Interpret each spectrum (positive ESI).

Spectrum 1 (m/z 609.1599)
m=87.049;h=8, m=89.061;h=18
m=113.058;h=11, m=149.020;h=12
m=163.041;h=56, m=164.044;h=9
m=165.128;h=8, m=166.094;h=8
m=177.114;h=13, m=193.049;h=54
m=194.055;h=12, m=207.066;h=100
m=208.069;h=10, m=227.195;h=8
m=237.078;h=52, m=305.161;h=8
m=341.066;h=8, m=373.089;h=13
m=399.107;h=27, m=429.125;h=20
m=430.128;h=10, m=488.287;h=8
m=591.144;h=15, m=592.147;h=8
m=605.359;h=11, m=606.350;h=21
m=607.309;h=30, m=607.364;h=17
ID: Ion formula probably C31H29O13+. Elutes at 5.7 min.

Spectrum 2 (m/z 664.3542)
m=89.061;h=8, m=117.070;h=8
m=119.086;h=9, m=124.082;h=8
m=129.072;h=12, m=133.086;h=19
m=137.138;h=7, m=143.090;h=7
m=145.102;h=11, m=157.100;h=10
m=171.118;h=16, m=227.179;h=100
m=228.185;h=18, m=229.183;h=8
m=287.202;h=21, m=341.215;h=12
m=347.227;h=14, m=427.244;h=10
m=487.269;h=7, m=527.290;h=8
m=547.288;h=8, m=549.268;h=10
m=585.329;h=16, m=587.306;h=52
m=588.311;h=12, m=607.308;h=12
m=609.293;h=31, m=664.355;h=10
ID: Ion formula probably C31H54NO14+. This ion alone may not settle the call. Confidence 0.71. Elutes at 5.8 min.
Peaks: 664.355: precursor; 587.306: C29H47O12+ (C2H7NO2 lost); 585.329: C30H49O11+ (CH5NO3 lost); 549.268: C29H41O10+; 547.288: C30H43O9+; 487.269: C28H39O7+; 341.215: C15H33O8+; 227.179: C17H23+; 117.070: C9H9+

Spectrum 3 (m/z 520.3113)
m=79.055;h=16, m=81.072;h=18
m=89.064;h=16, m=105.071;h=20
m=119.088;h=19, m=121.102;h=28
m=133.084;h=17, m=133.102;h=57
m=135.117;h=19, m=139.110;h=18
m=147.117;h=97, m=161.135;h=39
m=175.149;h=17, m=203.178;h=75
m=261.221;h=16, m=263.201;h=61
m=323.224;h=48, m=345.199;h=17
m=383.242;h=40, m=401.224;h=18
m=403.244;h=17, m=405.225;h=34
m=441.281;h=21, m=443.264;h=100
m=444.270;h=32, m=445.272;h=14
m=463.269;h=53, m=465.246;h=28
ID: Composition C25H46NO10+; not identified further. This scan alone may not settle the call. Confidence 0.92. Elutes at 5.8 min.
Peaks: 443.264: C23H39O8+ (C2H7NO2 lost); 405.225: C23H33O6+; 383.242: C21H35O6+; 323.224: C22H29NO+•; 263.201: C17H27O2+; 261.221: C18H29O+; 203.178: C15H23+; 175.149: C13H19+; 147.117: C11H15+; 139.110: C9H15O+; 135.117: C10H15+; 121.102: C9H13+; 79.055: C6H7+

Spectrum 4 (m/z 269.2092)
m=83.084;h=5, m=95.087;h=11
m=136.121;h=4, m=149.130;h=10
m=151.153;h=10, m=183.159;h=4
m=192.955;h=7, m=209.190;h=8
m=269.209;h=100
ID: Ion formula probably C16H29O3+. This scan alone may not settle the call. Elutes at 5.8 min.

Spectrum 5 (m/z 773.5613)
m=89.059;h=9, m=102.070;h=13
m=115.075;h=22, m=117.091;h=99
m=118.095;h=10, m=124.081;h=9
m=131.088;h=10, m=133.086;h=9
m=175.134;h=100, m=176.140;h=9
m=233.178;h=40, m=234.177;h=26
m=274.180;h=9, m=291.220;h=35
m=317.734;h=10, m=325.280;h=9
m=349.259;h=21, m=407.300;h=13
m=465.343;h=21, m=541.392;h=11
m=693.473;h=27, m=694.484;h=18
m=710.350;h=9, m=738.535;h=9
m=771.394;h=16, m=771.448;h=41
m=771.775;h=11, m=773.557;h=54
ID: Ion formula probably C39H81O14+. Confidence 0.58. Elutes at 5.8 min.
Peaks: 773.557: precursor; 693.473: C36H69O12+ (C3H12O2 lost); 541.392: C27H57O10+; 465.343: C24H49O8+; 407.300: C21H43O7+; 349.259: C18H37O6+; 175.134: C9H19O3+; 117.091: C6H13O2+; 115.075: C6H11O2+; 89.059: C4H9O2+
Candidates for C39H80O14 [M+H]+, with the chance of each: CC(O)COC(C)COC(C)COC(C)COC(C)COC(C)COC(C)COC(C)COC(C)COC(C)COC(C)COC(C)COC(C)CO (0.37); none of these (0.63)

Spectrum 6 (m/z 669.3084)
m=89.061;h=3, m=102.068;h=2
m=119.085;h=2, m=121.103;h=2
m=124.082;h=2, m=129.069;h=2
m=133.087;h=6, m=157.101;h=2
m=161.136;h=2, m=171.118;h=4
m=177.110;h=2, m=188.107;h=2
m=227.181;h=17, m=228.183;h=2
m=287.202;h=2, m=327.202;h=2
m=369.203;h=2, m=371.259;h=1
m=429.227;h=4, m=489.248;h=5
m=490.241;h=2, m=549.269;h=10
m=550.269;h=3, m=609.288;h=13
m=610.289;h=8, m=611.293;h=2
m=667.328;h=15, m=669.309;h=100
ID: Ion formula probably C31H50NaO14+. This scan alone may not settle the call. Elutes at 5.7 min.

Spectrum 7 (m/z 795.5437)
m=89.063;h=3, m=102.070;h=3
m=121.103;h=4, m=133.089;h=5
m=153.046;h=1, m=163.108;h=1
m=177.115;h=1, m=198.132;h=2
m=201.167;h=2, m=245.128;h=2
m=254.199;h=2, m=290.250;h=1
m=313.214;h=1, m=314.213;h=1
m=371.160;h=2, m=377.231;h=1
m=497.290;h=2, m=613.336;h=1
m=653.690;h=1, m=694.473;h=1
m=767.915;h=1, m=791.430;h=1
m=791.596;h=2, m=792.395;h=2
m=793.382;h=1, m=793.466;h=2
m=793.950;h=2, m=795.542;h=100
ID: Ion formula probably C39H80NaO14+. This ion alone may not settle the call. Elutes at 5.8 min.

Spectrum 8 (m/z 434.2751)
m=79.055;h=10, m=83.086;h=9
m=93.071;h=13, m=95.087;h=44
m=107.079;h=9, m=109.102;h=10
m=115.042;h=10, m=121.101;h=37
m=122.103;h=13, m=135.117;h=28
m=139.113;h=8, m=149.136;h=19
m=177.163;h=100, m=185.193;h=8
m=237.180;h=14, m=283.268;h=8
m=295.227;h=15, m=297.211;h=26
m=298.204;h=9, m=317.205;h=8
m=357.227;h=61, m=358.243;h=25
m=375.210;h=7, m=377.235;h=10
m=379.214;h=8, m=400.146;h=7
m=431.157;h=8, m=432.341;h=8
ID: Ion formula probably C21H40NO8+. Confidence 0.69. Elutes at 5.7 min.
Peaks: 357.227: C19H33O6+ (C2H7NO2 lost); 295.227: C18H31O3+; 177.163: C13H21+; 135.117: C10H15+; 121.101: C9H13+; 83.086: C6H11+; 79.055: C6H7+
Candidates for C21H36O8 [M+NH4]+, with the chance of each: CC(=CCCC(C)OC1OC(CO)C(O)C(O)C1O)CCC1CC(=O)OC1(C)C (0.15); CC(=O)OC1C(O)C(CO)OC(OC(C)CCC2=C(C)CC(O)CC2(C)C)C1O (in silico) (0.03); none of these (0.82)

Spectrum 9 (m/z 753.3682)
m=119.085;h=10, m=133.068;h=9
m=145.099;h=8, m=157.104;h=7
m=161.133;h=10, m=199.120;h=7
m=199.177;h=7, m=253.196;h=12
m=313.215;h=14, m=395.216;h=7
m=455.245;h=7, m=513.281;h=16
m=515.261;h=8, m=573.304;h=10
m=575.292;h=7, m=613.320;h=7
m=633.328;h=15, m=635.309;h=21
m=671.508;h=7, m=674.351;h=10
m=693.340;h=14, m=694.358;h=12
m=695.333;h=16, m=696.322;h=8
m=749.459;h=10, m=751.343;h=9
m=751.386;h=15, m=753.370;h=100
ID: Ion formula probably C36H58NaO15+. This scan alone may not settle the call. Elutes at 5.8 min.

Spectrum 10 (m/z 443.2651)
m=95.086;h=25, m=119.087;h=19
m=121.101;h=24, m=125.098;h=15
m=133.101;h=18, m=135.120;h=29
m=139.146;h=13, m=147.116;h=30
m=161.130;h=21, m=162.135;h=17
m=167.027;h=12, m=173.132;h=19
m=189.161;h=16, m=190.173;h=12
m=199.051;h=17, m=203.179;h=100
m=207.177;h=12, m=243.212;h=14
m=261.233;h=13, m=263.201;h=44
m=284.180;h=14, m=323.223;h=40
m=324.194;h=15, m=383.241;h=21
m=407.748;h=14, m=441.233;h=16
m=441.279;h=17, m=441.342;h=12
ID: Ion formula probably C23H39O8+. Elutes at 5.8 min.

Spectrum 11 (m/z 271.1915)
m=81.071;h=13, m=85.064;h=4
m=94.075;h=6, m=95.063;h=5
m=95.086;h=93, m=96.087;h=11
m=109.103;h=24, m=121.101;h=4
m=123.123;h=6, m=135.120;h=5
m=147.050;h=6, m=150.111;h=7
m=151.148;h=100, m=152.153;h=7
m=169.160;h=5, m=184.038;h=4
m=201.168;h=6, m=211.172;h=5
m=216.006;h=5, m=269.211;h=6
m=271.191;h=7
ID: Composition C15H27O4+; not identified further. This scan alone may not settle the call. Elutes at 5.8 min.

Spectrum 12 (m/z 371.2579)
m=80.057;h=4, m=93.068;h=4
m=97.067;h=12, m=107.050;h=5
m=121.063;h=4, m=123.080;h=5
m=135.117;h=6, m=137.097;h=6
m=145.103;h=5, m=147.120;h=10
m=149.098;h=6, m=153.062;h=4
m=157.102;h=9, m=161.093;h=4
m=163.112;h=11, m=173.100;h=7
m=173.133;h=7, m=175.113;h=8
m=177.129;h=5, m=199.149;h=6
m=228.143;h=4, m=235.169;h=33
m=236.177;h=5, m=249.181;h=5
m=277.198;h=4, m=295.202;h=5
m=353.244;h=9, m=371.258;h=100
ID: Composition C24H35O3+; not identified further. Elutes at 5.8 min.

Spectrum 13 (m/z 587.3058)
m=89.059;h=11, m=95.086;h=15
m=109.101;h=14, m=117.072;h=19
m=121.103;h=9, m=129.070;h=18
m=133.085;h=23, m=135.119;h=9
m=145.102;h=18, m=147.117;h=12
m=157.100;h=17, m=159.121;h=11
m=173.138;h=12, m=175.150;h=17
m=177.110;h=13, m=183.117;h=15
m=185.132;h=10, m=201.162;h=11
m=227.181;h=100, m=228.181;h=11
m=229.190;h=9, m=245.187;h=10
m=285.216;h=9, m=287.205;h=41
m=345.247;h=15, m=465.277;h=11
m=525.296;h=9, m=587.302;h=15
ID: Ion formula probably C29H47O12+. This scan alone may not settle the call. Elutes at 5.8 min.

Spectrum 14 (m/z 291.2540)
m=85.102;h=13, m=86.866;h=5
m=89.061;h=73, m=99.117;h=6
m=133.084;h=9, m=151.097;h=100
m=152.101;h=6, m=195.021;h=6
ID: Ion C16H35O4+, likely [M+H]+ of C16H34O4; structure open. This scan alone may not settle the call. Confidence 0.87. Elutes at 5.9 min.
Peaks: 151.097: C6H15O4+; 99.117: C7H15+
Candidates for C16H34O4 [M+H]+, with the chance of each: 2-[2-(2-decoxyethoxy)ethoxy]ethanol, CCCCCCCCCCOCCOCCOCCO (0.24); none of these (0.76)

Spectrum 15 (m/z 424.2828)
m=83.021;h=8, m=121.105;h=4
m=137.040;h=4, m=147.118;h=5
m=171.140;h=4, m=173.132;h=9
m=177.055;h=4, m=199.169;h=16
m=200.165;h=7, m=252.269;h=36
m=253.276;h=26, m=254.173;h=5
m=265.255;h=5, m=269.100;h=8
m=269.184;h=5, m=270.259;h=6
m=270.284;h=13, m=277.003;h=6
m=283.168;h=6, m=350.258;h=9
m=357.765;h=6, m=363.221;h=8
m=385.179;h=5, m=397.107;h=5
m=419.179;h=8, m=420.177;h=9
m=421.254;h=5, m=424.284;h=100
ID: Ion formula probably C20H43NO6P+. This scan alone may not settle the call. Elutes at 5.7 min.

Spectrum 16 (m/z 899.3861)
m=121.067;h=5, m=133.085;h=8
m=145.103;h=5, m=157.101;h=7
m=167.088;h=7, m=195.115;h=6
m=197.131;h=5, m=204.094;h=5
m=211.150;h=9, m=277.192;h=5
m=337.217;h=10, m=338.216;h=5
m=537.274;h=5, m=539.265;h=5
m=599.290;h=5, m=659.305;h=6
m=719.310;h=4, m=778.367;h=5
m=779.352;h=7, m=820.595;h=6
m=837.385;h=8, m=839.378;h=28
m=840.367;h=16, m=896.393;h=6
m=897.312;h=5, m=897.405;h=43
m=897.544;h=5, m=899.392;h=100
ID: Ion formula probably C41H64NaO20+. This scan alone may not settle the call. Elutes at 5.7 min.

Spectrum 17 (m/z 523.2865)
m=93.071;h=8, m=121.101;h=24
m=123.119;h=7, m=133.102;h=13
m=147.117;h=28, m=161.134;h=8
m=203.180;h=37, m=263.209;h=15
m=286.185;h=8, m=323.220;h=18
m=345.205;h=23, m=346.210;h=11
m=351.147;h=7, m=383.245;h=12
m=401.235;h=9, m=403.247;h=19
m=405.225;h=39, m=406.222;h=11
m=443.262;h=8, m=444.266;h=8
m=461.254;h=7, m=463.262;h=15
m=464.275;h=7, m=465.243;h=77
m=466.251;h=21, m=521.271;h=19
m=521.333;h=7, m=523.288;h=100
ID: Ion C26H44NaO9+, likely [M+Na]+ of C26H44O9; structure open. Confidence 0.82. Elutes at 5.8 min.
Peaks: 523.288: precursor; 466.251: C23H39NaO8+•; 465.243: C23H38NaO8+ (C3H6O lost); 345.205: C19H30NaO4+; 203.180: C15H23+; 147.117: C11H15+; 121.101: C9H13+

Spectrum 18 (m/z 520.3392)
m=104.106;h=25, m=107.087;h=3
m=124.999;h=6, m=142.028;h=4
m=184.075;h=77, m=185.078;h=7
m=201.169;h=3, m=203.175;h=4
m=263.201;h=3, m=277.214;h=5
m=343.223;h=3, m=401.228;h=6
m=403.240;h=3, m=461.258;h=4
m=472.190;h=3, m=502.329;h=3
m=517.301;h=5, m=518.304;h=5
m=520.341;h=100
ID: A weak lead: LPC 18:2, C26H50NO7P, [M+H]+. Confidence 0.58. Elutes at 5.7 min.
Peaks: 520.341: precursor; 502.329: C26H49NO6P+ (H2O lost); 403.240: C24H36O3P+; 343.223: C15H36O6P+; 277.214: C18H29O2+; 263.201: C17H27O2+; 184.075: C12H10NO+; 124.999: C2H6O4P+; 104.106: C5H14NO+

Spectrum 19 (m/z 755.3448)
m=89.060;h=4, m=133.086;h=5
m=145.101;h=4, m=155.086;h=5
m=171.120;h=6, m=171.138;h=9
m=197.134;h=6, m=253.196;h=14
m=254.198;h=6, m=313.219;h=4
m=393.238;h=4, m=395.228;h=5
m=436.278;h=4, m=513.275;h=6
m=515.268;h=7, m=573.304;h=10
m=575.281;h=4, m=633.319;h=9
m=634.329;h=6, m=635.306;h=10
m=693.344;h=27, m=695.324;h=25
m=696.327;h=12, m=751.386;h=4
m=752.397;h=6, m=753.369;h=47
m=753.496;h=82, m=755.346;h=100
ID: Ion formula probably C35H56NaO16+. This ion alone may not settle the call. Elutes at 5.8 min.

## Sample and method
Species: Homo sapiens
MS platform: maXis
Study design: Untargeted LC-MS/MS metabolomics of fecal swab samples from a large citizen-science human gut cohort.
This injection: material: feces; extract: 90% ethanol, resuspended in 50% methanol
Study: AmericanGut3K dataset
